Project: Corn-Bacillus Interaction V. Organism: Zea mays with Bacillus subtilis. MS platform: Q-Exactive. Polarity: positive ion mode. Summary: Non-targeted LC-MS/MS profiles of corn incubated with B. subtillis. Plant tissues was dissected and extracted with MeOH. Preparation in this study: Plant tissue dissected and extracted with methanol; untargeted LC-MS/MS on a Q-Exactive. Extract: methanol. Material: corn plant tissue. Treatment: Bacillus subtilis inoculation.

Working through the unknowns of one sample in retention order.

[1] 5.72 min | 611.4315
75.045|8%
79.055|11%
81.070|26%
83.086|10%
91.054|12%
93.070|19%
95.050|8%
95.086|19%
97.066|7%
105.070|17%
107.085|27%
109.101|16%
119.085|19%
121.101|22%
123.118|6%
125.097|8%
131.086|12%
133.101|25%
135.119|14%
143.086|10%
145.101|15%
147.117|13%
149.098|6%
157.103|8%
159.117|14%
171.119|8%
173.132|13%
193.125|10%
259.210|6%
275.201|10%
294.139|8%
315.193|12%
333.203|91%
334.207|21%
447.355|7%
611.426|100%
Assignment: By mass alone: 173.132 C13H17+, 159.117 C12H15+, 147.117 C11H15+, 145.101 C11H13+, 143.086 C11H11+, 131.086 C10H11+, 119.085 C9H11+, 109.101 C8H13+, 107.085 C8H11+, 105.070 C8H9+, 97.066 C6H9O+, 95.086 C7H11+, 95.050 C6H7O+, 93.070 C7H9+, 91.054 C7H7+, 83.086 C6H11+, 81.070 C6H9+, 79.055 C6H7+, 75.045 C3H7O2+. No formula scored well. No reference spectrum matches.

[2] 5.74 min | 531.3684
79.054|17% (C6H7+)
81.070|38% (C6H9+)
83.086|29% (C6H11+)
89.006|31%
91.054|20% (C7H7+)
93.070|29% (C7H9+)
95.049|18% (C6H7O+)
95.085|29% (C7H11+)
97.101|12% (C7H13+)
105.070|27% (C8H9+)
107.085|26% (C8H11+)
109.065|10% (C7H9O+)
109.101|16% (C8H13+)
115.021|30%
119.086|32% (C9H11+)
121.101|20%
125.098|13%
131.086|16% (C10H11+)
133.101|30%
135.117|16% (C10H15+)
143.016|100%
145.101|31% (C11H13+)
147.117|28% (C11H15+)
149.096|22% (C10H13O+)
159.117|22% (C12H15+)
161.132|14% (C12H17+)
163.112|26% (C11H15O+)
171.117|17% (C13H15+)
173.135|12%
239.179|13% (C18H23+)
257.190|15% (C18H25O+)
275.200|83% (C18H27O2+)
276.203|20%
307.226|35%
329.214|12%
447.346|12%
Assignment: Tentative composition C30H52NaO6+. A better scan would help confirm this.

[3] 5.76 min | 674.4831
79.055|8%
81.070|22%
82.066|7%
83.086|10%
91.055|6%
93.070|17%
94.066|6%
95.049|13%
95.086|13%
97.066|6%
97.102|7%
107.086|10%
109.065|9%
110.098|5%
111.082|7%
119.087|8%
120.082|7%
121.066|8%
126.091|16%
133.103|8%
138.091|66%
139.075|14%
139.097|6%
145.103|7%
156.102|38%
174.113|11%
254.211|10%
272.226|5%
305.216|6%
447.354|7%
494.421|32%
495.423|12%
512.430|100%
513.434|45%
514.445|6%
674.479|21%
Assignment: Mass differences fit C6H10O5 to 512.430, C6H12O6 to 494.421. By mass alone: 156.102 C8H14NO2+, 107.086 C8H11+, 95.086 C7H11+, 94.066 C6H8N+, 93.070 C7H9+, 91.055 C7H7+, 83.086 C6H11+, 82.066 C5H8N+, 81.070 C6H9+, 79.055 C6H7+. No formula scored well. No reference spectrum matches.
